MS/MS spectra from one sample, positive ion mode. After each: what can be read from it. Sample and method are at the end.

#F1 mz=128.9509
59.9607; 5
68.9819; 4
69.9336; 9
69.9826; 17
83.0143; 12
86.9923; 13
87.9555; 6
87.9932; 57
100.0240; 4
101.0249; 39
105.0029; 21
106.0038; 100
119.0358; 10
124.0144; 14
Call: Reads as inorganic or metal-containing ion. A better scan would help confirm this. RT 42 s.

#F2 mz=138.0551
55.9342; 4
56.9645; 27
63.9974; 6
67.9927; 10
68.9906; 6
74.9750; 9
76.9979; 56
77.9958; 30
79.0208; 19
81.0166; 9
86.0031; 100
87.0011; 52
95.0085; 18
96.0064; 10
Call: The ion is C7H8NO2+. Some main peaks are unassigned, so the spectrum may be mixed. RT 50 s.

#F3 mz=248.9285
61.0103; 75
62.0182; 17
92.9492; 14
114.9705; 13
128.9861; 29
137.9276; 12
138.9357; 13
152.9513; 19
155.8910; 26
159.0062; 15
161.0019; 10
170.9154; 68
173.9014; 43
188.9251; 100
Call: Reads as inorganic or metal-containing ion. RT 54 s.

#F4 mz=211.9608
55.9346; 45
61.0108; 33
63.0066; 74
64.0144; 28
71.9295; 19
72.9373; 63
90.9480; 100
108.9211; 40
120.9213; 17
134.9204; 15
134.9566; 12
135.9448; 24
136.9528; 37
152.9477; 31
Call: Reads as inorganic or metal-containing ion. RT 61 s.

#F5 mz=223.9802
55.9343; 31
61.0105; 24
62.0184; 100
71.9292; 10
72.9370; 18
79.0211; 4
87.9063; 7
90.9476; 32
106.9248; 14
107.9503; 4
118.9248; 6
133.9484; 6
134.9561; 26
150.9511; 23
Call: Reads as inorganic or metal-containing ion. RT 67 s.

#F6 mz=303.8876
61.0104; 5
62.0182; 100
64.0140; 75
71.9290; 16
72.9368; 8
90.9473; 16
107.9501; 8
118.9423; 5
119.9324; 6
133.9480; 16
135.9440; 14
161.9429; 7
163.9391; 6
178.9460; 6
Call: Reads as inorganic or metal-containing ion. RT 68 s.

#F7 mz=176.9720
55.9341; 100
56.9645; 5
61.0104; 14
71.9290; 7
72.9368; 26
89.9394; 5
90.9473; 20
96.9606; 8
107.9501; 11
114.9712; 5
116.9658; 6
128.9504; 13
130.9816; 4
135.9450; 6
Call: Reads as inorganic or metal-containing ion. RT 108 s.

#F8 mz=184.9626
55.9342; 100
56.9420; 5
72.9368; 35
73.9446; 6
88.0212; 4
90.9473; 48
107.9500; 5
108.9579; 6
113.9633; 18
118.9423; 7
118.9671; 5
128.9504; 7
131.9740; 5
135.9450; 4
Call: Reads as inorganic or metal-containing ion. RT 116 s.

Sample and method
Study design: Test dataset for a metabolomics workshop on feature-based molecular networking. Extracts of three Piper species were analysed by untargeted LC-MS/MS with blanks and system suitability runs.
Run type: blank
Method: Orbitrap ID-X, LC-MS/MS
Project: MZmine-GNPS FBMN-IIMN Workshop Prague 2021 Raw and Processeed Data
